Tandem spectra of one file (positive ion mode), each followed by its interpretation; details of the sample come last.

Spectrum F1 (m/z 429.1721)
95.0496 [123] C6H7O+ | 99.0445 [216] C5H7O2+ | 109.0652 [129] C7H9O+ | 123.0806 [154] | 125.0977 [168] | 135.0807 [125] | 183.1015 [141] C10H15O3+ | 257.0992 [367] C10H18NaO6+ | 349.2004 [174] | 429.1721 [999] C18H30NaO10+ (precursor)
Assignment: Ion formula probably C18H30NaO10+. This scan alone may not settle the call. Retention time: 3.1 min.

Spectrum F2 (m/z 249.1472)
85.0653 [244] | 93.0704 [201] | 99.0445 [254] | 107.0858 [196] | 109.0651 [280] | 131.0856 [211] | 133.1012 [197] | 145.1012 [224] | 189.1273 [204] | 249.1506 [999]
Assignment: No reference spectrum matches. No confident formula. Small ions: 145.1012 C11H13+, 133.1012 C10H13+, 131.0856 C10H11+, 109.0651 C7H9O+, 107.0858 C8H11+, 99.0445 C5H7O2+, 93.0704 C7H9+, 85.0653 C5H9O+. Retention time: 3.1 min.

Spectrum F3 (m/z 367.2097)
95.0860 [69] C7H11+ | 99.0444 [159] C5H7O2+ | 107.0858 [78] C8H11+ | 109.0663 [78] | 123.0806 [88] | 125.0978 [75] | 165.0906 [71] C10H13O2+ | 183.1017 [67] C10H15O3+ | 349.1990 [166] C18H30NaO5+ (H2O lost) | 367.2092 [999] C18H32NaO6+ (precursor)
Assignment: Ion formula probably C18H32NaO6+. Retention time: 3.1 min.

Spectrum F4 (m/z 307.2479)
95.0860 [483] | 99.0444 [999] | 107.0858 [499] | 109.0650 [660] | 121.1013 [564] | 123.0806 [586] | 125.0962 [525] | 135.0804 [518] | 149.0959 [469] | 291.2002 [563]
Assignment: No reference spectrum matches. Ranked ion formulas (unconfirmed): C16H35O5+, score 0.74. If right, neutral C16H34O5, [M+H]+. Under C16H35O5+: assigned ions: 109.0650 C7H9O+, 107.0858 C8H11+, 99.0444 C5H7O2+, 95.0860 C7H11+. Retention time: 3.2 min.

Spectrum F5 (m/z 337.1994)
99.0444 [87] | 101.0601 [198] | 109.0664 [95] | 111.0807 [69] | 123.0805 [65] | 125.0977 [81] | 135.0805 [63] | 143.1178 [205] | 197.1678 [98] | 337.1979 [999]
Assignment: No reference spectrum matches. No confident formula. Small ions: 143.1178 C7H15N2O+, 111.0807 C7H11O+, 101.0601 C5H9O2+, 99.0444 C5H7O2+. Retention time: 3.2 min.

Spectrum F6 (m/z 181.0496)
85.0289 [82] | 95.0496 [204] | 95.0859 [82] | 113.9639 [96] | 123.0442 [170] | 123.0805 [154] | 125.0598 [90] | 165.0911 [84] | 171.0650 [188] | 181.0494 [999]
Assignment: Likely Syringic acid, COc1cc(C(=O)O)cc(OC)c1O or a close isomer (C9H10O5, [M+H-H2O]+). Retention time: 3.2 min.

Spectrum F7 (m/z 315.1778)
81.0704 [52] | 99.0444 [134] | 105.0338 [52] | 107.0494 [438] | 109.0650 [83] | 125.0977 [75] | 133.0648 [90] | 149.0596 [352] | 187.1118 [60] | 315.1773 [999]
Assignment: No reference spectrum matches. Ranked ion formulas (unconfirmed): C14H28NaO6+, score 0.11. Small ions: 109.0650 C7H9O+, 107.0494 C7H7O+, 99.0444 C5H7O2+, 81.0704 C6H9+. Retention time: 3.2 min.

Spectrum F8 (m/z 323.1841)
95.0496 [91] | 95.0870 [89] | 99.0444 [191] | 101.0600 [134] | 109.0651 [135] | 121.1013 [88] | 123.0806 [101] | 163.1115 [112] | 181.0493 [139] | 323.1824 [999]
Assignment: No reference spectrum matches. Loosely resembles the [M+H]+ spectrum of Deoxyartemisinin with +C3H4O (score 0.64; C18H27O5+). Ranked ion formulas (unconfirmed): C18H27O5+, score 0.29. Small ions: 163.1115 C11H15O+, 109.0651 C7H9O+, 101.0600 C5H9O2+, 99.0444 C5H7O2+, 95.0496 C6H7O+. Retention time: 3.2 min.

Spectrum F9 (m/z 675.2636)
81.0340 [34] | 111.0443 [28] | 125.0598 [38] | 137.0597 [134] C8H9O2+ | 151.0389 [999] C8H7O3+ | 152.0422 [90] | 163.0774 [54] | 169.0494 [120] C8H9O4+ | 181.0495 [49] C9H9O4+ | 313.0912 [80] C14H17O8+
Assignment: Tentatively COc1cc(CC(CO)C(CO)Cc2ccc(OC3OC(COC(=O)c4ccc(O)c(OC)c4)C(O)C(O)C3O)c(OC)c2)ccc1O or a related isomer (C34H42O14, [M+H]+). Class: Lignan glycosides. Retention time: 3.2 min.
Candidates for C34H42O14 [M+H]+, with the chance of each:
  COc1cc(CC(CO)C(CO)Cc2ccc(OC3OC(COC(=O)c4ccc(O)c(OC)c4)C(O)C(O)C3O)c(OC)c2)ccc1O, p=0.41
  something else, p=0.59

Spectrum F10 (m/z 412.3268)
99.0445 [78] C5H7O2+ | 99.0809 [74] C6H11O+ | 115.0757 [86] C6H11O2+ | 117.0912 [999] C6H13O2+ | 118.0960 [74] | 125.0961 [111] | 175.1328 [413] C9H19O3+ | 233.1783 [110] | 367.2687 [376] C18H39O7+ (C2H7N lost) | 368.2725 [102]
Assignment: Ion formula probably C20H46NO7+. Retention time: 3.3 min.
Candidates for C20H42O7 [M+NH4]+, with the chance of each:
  CCOCC(C)OCC(C)OCC(C)OCC(C)OCC(C)OCC(C)O, p=0.21
  CCOC(C)COC(C)COC(C)COC(C)COC(C)COC(C)CO, p=0.09
  something else, p=0.70

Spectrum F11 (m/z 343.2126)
81.0704 [136] C6H9+ | 95.0859 [80] C7H11+ | 99.0444 [108] C5H7O2+ | 107.0494 [213] C7H7O+ | 123.1169 [226] C9H15+ | 125.0963 [86] | 131.0492 [162] C9H7O+ | 140.1432 [126] | 181.0494 [999] C9H9O4+ | 182.0529 [116]
Assignment: Ion formula probably C18H31O6+. This scan alone may not settle the call. Retention time: 3.3 min.

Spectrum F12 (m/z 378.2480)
81.0340 [170] C5H5O+ | 107.0494 [999] C7H7O+ | 133.0648 [200] C9H9O+ | 145.0647 [168] C10H9O+ | 147.0803 [222] C10H11O+ | 173.0596 [416] C11H9O2+ | 187.1115 [316] C13H15O+ | 203.0700 [285] C12H11O3+ | 349.1793 [283] | 361.1784 [460]
Assignment: Ion C18H36NO7+, likely [M+NH4]+ of C18H32O7; structure open. This scan alone may not settle the call. Retention time: 3.3 min.

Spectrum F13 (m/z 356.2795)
81.0704 [84] C6H9+ | 95.0859 [29] C7H11+ | 98.0968 [41] C6H12N+ | 99.0444 [22] C5H7O2+ | 123.1169 [179] C9H15+ | 124.1202 [21] | 125.0963 [17] | 137.0596 [18] C8H9O2+ | 154.1590 [26] C10H20N+ | 356.2791 [999] C20H38NO4+ (precursor)
Assignment: Ion C20H38NO4+, likely [M+H]+ of C20H37NO4; structure open. Retention time: 3.3 min.
Candidates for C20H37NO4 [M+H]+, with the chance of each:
  CN1C(C)(C)CC(OC(=O)CCCCCCCCC(=O)O)CC1(C)C, p=0.48
  CN1C(C)(C)CCC(OC(=O)CCCCCCCCC(=O)O)C1(C)C, p=0.04
  CN1C(OC(=O)CCCCCCCCC(=O)O)CCC(C)(C)C1(C)C, p=0.04
  CN1CCC(OC(=O)CCCCCCCCC(=O)O)C(C)(C)C1(C)C, p=0.04
  CC1C(OC(=O)CCCCCCCCC(=O)O)CC(C)(C)N(C)C1C, p=0.04
  something else, p=0.36

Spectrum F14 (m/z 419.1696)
167.0701 [575] C9H11O3+ | 173.0596 [225] C11H9O2+ | 205.0857 [294] C12H13O3+ | 217.0858 [277] C13H13O3+ | 247.0963 [130] C14H15O4+ | 315.0858 [643] C17H15O6+ | 316.0894 [145] | 330.1093 [999] C18H18O6+• | 331.1132 [281] | 383.1486 [156] C22H23O6+ (2 H2O lost)
Assignment: Likely syringaresinol, COc1cc(C2OCC3C(c4cc(OC)c(O)c(OC)c4)OCC23)cc(OC)c1O or a close isomer (C22H26O8, [M+H]+). Retention time: 3.3 min.
Candidates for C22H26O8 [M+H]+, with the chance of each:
  syringaresinol, COc1cc(C2OCC3C(c4cc(OC)c(O)c(OC)c4)OCC23)cc(OC)c1O, p=0.33
  something else, p=0.67

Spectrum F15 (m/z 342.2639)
75.0447 [30] C3H7O2+ | 81.0704 [106] C6H9+ | 84.0813 [56] C5H10N+ | 95.0859 [29] C7H11+ | 107.0494 [48] C7H7O+ | 123.1169 [248] C9H15+ | 131.0491 [35] C9H7O+ | 140.1432 [143] C9H18N+ | 181.0493 [201] | 342.2635 [999] C19H36NO4+ (precursor)
Assignment: Ion formula probably C19H36NO4+. Retention time: 3.3 min.

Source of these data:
Listed for the study as a whole: Homo sapiens, environmental samples
Instrument: Orbitrap (Q-Exactive)
Study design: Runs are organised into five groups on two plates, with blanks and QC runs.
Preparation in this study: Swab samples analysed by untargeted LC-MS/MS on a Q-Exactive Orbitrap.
Material: swab
